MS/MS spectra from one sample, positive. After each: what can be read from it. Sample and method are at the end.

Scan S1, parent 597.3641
• 597.364: 100% [precursor]
• 579.348: 4%
• 439.227: 3%
• 353.230: 5%
• 305.186: 8% [C17H25N2O3+]
• 227.129: 4%
• 211.095: 4%
• 189.113: 4%
• 181.106: 2%
• 180.102: 76% [C10H14NO2+]
• 163.112: 2%
• 153.092: 4% [C9H13O2+]
• 149.096: 4% [C10H13O+]
• 147.117: 2%
• 135.081: 4% [C9H11O+]
• 133.102: 2%
• 125.096: 10%
• 123.081: 5%
• 119.086: 4% [C9H11+]
• 111.081: 5% [C7H11O+]
• 109.065: 4% [C7H9O+]
• 107.086: 7% [C8H11+]
• 105.070: 2%
• 99.045: 5% [C5H7O2+]
• 97.102: 2%
• 95.086: 6% [C7H11+]
• 93.070: 5% [C7H9+]
• 83.086: 2%
Assignment: Tentatively Stercobilinogen, CCC1C(=O)NC(Cc2[nH]c(Cc3[nH]c(CC4NC(=O)C(C)C4CC)c(C)c3CCC(=O)O)c(CCC(=O)O)c2C)C1C (C33H48N4O6, [M+H]+). This scan alone may not settle the call. Retention 4.5 min.
Chance of each structure for C33H48N4O6 [M+H]+: Stercobilinogen, CCC1C(=O)NC(Cc2[nH]c(Cc3[nH]c(CC4NC(=O)C(C)C4CC)c(C)c3CCC(=O)O)c(CCC(=O)O)c2C)C1C: 0.66 | none of these: 0.34

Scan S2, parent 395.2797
• 377.270: 23% [C23H37O4+ (H2O lost)]
• 359.259: 23% [C23H35O3+ (2 H2O lost)]
• 331.180: 20%
• 313.168: 32%
• 221.154: 23% [C14H21O2+]
• 209.117: 18% [C12H17O3+]
• 193.159: 20% [C13H21O+]
• 189.127: 27% [C13H17O+]
• 165.127: 24% [C11H17O+]
• 163.112: 22% [C11H15O+]
• 155.107: 26% [C9H15O2+]
• 151.112: 18% [C10H15O+]
• 149.096: 21% [C10H13O+]
• 147.117: 23% [C11H15+]
• 133.101: 20%
• 127.112: 41% [C8H15O+]
• 125.096: 100%
• 123.080: 28%
• 121.101: 28%
• 109.101: 21% [C8H13+]
• 107.086: 27% [C8H11+]
• 99.081: 23% [C6H11O+]
• 99.044: 39% [C5H7O2+]
• 95.086: 24% [C7H11+]
• 93.070: 27% [C7H9+]
• 85.065: 18% [C5H9O+]
• 81.070: 22% [C6H9+]
• 71.050: 22% [C4H7O+]
Assignment: Ion formula probably C23H39O5+. This ion alone may not settle the call. Retention 4.5 min.

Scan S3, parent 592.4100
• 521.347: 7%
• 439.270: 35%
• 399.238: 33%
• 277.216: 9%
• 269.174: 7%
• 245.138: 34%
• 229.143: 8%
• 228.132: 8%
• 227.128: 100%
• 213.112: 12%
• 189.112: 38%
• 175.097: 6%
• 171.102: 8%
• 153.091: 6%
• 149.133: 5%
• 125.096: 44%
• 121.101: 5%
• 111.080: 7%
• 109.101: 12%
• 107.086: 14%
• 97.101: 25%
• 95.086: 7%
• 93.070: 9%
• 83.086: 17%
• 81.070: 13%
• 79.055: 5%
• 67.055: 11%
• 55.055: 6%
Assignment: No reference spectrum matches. Formula candidates: C36H54N3O4+ 0.09. Low-mass fragments fit 149.133 C11H17+, 109.101 C8H13+, 107.086 C8H11+, 97.101 C7H13+, 95.086 C7H11+, 93.070 C7H9+, 83.086 C6H11+, 81.070 C6H9+, 79.055 C6H7+, 67.055 C5H7+, 55.055 C4H7+. Retention 4.5 min.

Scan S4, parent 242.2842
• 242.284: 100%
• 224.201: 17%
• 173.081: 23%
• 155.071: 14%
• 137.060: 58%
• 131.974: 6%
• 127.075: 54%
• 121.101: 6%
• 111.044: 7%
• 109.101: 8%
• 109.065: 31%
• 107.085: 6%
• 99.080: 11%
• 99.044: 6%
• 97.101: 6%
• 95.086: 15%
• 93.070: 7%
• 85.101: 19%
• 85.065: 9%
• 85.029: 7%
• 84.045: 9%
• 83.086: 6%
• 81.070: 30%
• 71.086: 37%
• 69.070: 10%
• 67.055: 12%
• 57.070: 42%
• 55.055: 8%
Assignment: Ion formula C16H36N+; adduct and structure open. Retention 4.6 min.

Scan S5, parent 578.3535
• 543.316: 24% [C28H47O10+ (H2O + NH3 lost)]
• 525.305: 26% [C28H45O9+ (2 H2O + NH3 lost)]
• 415.233: 19% [C21H35O8+]
• 401.217: 32% [C20H33O8+]
• 387.238: 33% [C20H35O7+]
• 383.207: 10%
• 373.222: 55% [C19H33O7+]
• 369.227: 24% [C20H33O6+]
• 355.212: 46% [C19H31O6+]
• 245.138: 38% [C12H21O5+]
• 231.123: 15% [C11H19O5+]
• 227.128: 100% [C12H19O4+]
• 213.112: 48% [C11H17O4+]
• 189.112: 84% [C9H17O4+]
• 175.097: 50% [C8H15O4+]
• 171.102: 17% [C9H15O3+]
• 157.086: 17% [C8H13O3+]
• 153.091: 12% [C9H13O2+]
• 143.107: 12% [C8H15O2+]
• 139.075: 10% [C8H11O2+]
• 129.091: 20% [C7H13O2+]
• 125.096: 88%
• 111.080: 32% [C7H11O+]
• 107.086: 18% [C8H11+]
• 97.101: 60% [C7H13+]
• 83.086: 60% [C6H11+]
• 67.055: 11% [C5H7+]
• 55.055: 18% [C4H7+]
Assignment: Ion formula probably C28H52NO11+. Retention 4.6 min.

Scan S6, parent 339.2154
• 339.214: 100% [precursor]
• 303.231: 10%
• 293.211: 31% [C18H29O3+ (CH2O2 lost)]
• 151.112: 22% [C10H15O+]
• 149.096: 9% [C10H13O+]
• 147.116: 8% [C11H15+]
• 145.102: 10% [C11H13+]
• 137.096: 9% [C9H13O+]
• 133.101: 11%
• 125.096: 11%
• 123.080: 11%
• 121.101: 14%
• 119.085: 11% [C9H11+]
• 109.101: 16% [C8H13+]
• 109.065: 11% [C7H9O+]
• 107.086: 18% [C8H11+]
• 99.081: 15% [C6H11O+]
• 97.065: 9% [C6H9O+]
• 95.086: 22% [C7H11+]
• 95.049: 11% [C6H7O+]
• 93.070: 15% [C7H9+]
• 85.065: 8% [C5H9O+]
• 83.085: 10% [C6H11+]
• 81.070: 20% [C6H9+]
• 71.086: 16% [C5H11+]
• 69.070: 11% [C5H9+]
• 67.055: 10% [C5H7+]
• 60.045: 35%
Assignment: Ion formula probably C19H31O5+. This scan alone may not settle the call. Retention 4.6 min.

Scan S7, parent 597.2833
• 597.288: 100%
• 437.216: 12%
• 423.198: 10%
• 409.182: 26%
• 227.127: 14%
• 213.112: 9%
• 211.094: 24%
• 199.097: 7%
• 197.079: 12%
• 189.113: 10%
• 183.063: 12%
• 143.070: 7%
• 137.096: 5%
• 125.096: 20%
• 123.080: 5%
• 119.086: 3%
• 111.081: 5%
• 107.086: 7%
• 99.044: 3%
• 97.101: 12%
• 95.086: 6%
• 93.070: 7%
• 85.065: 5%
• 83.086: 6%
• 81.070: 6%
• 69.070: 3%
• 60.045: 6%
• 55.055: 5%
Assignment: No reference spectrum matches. No confident formula. Low-mass fragments fit 119.086 C9H11+, 107.086 C8H11+, 97.101 C7H13+, 95.086 C7H11+, 93.070 C7H9+, 83.086 C6H11+, 81.070 C6H9+, 69.070 C5H9+, 60.045 C2H6NO+, 55.055 C4H7+. Retention 4.6 min.

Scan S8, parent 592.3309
• 557.295: 7% [C28H45O11+ (H2O + NH3 lost)]
• 539.285: 8% [C28H43O10+ (2 H2O + NH3 lost)]
• 415.233: 13% [C21H35O8+]
• 401.217: 14% [C20H33O8+]
• 397.223: 10% [C21H33O7+]
• 387.201: 29% [C19H31O8+]
• 383.207: 10% [C20H31O7+]
• 369.191: 13% [C19H29O7+]
• 245.138: 11% [C12H21O5+]
• 228.131: 4%
• 227.128: 100% [C12H19O4+]
• 213.112: 32% [C11H17O4+]
• 199.096: 16% [C10H15O4+]
• 189.112: 34% [C9H17O4+]
• 175.097: 15% [C8H15O4+]
• 171.102: 8% [C9H15O3+]
• 157.086: 7% [C8H13O3+]
• 153.091: 9% [C9H13O2+]
• 143.070: 15% [C7H11O3+]
• 139.075: 5% [C8H11O2+]
• 125.096: 37%
• 125.060: 6% [C7H9O2+]
• 111.080: 10% [C7H11O+]
• 107.086: 6% [C8H11+]
• 97.101: 22% [C7H13+]
• 83.086: 17% [C6H11+]
• 69.070: 6% [C5H9+]
• 55.055: 5% [C4H7+]
Assignment: Ion formula probably C28H50NO12+. Retention 4.6 min.

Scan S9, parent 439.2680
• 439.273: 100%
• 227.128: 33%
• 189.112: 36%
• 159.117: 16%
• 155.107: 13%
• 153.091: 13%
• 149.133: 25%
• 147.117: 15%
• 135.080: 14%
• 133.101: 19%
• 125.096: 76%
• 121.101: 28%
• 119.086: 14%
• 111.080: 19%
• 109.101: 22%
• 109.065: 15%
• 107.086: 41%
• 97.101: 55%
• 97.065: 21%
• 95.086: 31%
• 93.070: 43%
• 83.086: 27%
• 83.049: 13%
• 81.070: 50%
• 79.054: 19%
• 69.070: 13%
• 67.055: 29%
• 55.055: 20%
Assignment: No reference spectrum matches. Formula candidates: C24H39O7+ 0.47. Low-mass fragments fit 159.117 C12H15+, 155.107 C9H15O2+, 149.133 C11H17+, 147.117 C11H15+, 119.086 C9H11+, 109.101 C8H13+, 107.086 C8H11+, 97.101 C7H13+, 95.086 C7H11+, 93.070 C7H9+, 83.086 C6H11+, 81.070 C6H9+, 79.054 C6H7+, 69.070 C5H9+, 67.055 C5H7+, 55.055 C4H7+. Retention 4.5 min.

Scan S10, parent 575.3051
• 539.284: 8% [C28H43O10+ (2 H2O lost)]
• 415.234: 11% [C21H35O8+]
• 401.217: 12% [C20H33O8+]
• 397.222: 10% [C21H33O7+]
• 387.201: 26% [C19H31O8+]
• 383.207: 11% [C20H31O7+]
• 369.191: 12% [C19H29O7+]
• 245.138: 12% [C12H21O5+]
• 227.128: 100% [C12H19O4+]
• 213.112: 31% [C11H17O4+]
• 199.096: 16% [C10H15O4+]
• 189.112: 40% [C9H17O4+]
• 175.097: 18% [C8H15O4+]
• 171.102: 8% [C9H15O3+]
• 157.086: 7% [C8H13O3+]
• 153.091: 14% [C9H13O2+]
• 143.070: 20% [C7H11O3+]
• 139.075: 7% [C8H11O2+]
• 125.096: 46%
• 125.060: 7% [C7H9O2+]
• 111.081: 14% [C7H11O+]
• 107.086: 10% [C8H11+]
• 97.101: 31% [C7H13+]
• 97.065: 6% [C6H9O+]
• 83.086: 27% [C6H11+]
• 69.070: 9% [C5H9+]
• 67.055: 7% [C5H7+]
• 55.055: 9% [C4H7+]
Assignment: Ion formula probably C28H47O12+. Retention 4.6 min.

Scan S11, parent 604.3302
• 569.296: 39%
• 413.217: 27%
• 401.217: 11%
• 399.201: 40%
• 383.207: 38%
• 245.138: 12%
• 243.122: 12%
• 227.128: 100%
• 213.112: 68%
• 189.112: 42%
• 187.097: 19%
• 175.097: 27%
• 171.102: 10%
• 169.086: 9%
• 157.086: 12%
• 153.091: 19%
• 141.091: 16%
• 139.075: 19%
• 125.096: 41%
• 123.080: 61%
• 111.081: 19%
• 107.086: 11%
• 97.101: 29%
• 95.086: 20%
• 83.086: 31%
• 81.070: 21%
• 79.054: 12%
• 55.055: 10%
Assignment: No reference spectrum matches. Formula candidates: C29H50NO12+ 0.15. Mass differences fit H2O + NH3 to 569.296. Low-mass fragments fit 107.086 C8H11+, 97.101 C7H13+, 95.086 C7H11+, 83.086 C6H11+, 81.070 C6H9+, 79.054 C6H7+, 55.055 C4H7+. Retention 4.6 min.

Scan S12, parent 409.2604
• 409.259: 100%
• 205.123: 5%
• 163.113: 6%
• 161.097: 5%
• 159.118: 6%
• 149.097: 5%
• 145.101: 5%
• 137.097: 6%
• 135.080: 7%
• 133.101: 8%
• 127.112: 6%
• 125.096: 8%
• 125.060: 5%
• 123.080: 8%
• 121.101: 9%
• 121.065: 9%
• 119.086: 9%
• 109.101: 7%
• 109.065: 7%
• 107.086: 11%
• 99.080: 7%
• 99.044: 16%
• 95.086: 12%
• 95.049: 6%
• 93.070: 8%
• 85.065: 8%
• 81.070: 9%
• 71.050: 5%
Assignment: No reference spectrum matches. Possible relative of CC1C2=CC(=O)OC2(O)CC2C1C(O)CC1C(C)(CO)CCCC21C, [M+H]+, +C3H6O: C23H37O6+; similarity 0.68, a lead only. Formula candidates: C23H37O6+ 0.29. Low-mass fragments fit 163.113 C11H15O+, 149.097 C10H13O+, 145.101 C11H13+, 137.097 C9H13O+, 127.112 C8H15O+, 125.060 C7H9O2+, 119.086 C9H11+, 109.101 C8H13+, 107.086 C8H11+, 95.086 C7H11+, 95.049 C6H7O+, 93.070 C7H9+, 81.070 C6H9+, 71.050 C4H7O+. Retention 4.6 min.

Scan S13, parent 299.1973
• 299.199: 100% [precursor]
• 281.268: 5%
• 280.263: 13%
• 147.117: 6% [C11H15+]
• 145.101: 55% [C11H13+]
• 134.068: 5%
• 133.101: 4%
• 133.065: 5% [C9H9O+]
• 125.096: 4%
• 123.117: 5% [C9H15+]
• 123.081: 4%
• 121.101: 8%
• 119.086: 6% [C9H11+]
• 111.117: 4% [C8H15+]
• 109.101: 10% [C8H13+]
• 107.086: 5% [C8H11+]
• 99.080: 13% [C6H11O+]
• 97.101: 12% [C7H13+]
• 95.086: 14% [C7H11+]
• 93.070: 7% [C7H9+]
• 83.086: 11% [C6H11+]
• 81.070: 12% [C6H9+]
• 71.086: 12% [C5H11+]
• 69.070: 11% [C5H9+]
• 67.055: 9% [C5H7+]
• 60.045: 21%
• 57.070: 5% [C4H9+]
• 55.055: 6% [C4H7+]
Assignment: Ion formula probably C18H28NaO2+. This ion alone may not settle the call. Retention 4.6 min.

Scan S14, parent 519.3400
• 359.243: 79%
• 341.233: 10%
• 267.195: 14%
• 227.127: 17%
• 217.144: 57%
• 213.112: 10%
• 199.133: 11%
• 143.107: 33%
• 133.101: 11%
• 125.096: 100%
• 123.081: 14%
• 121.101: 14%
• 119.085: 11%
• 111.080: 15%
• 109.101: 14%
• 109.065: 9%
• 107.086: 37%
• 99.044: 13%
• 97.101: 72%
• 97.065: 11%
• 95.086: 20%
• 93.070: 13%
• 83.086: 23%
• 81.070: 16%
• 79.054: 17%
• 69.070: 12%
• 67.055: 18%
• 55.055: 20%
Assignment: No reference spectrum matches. Formula candidates: C29H47N2O6+ 0.27. Low-mass fragments fit 119.085 C9H11+, 109.101 C8H13+, 107.086 C8H11+, 99.044 C5H7O2+, 97.101 C7H13+, 95.086 C7H11+, 93.070 C7H9+, 83.086 C6H11+, 81.070 C6H9+, 79.054 C6H7+, 69.070 C5H9+, 67.055 C5H7+, 55.055 C4H7+. Retention 4.5 min.

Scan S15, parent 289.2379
• 235.206: 60% [C16H27O+ (3 H2O lost)]
• 217.195: 100% [C16H25+ (H8O4 lost)]
• 161.132: 27%
• 151.149: 15% [C11H19+]
• 151.112: 16% [C10H15O+]
• 147.117: 37% [C11H15+]
• 137.096: 19% [C9H13O+]
• 135.117: 26% [C10H15+]
• 133.101: 40%
• 123.117: 21% [C9H15+]
• 123.081: 15%
• 121.101: 31%
• 119.086: 30% [C9H11+]
• 111.117: 29% [C8H15+]
• 109.101: 37% [C8H13+]
• 107.085: 17% [C8H11+]
• 106.086: 26%
• 105.070: 15% [C8H9+]
• 97.101: 52% [C7H13+]
• 95.086: 66% [C7H11+]
• 93.070: 22% [C7H9+]
• 83.086: 58% [C6H11+]
• 81.070: 56% [C6H9+]
• 71.086: 21% [C5H11+]
• 69.070: 63% [C5H9+]
• 67.055: 26% [C5H7+]
• 57.070: 26% [C4H9+]
• 55.055: 23% [C4H7+]
Assignment: C16H33O4+; most likely C16H32O4 as [M+H]+. No structure assigned. Class: Fatty Acyls. Retention 4.5 min.
Chance of each structure for C16H32O4 [M+H]+: 10,16-dihydroxyhexadecanoic acid, O=C(O)CCCCCCCCC(O)CCCCCCO: 0.13 | 9,16-dihydroxy-palmitic acid, O=C(O)CCCCCCCC(O)CCCCCCCO: 0.05 | 11,16-dihydroxyhexadecanoic acid, O=C(O)CCCCCCCCCC(O)CCCCCO: 0.03 | none of these: 0.79

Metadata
Source: Homo sapiens
Acquired on: Q Exactive
Preparation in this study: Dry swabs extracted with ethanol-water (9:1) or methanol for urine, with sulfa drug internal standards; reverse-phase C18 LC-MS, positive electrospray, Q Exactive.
Material: vagina
Clinical group: healthy
Method: C18 positive ESI, Q Exactive
Extract: ethanol-water (9:1)
Project: Amerindians UrbanizationGradient
Tags: feces, urine, skin, urban
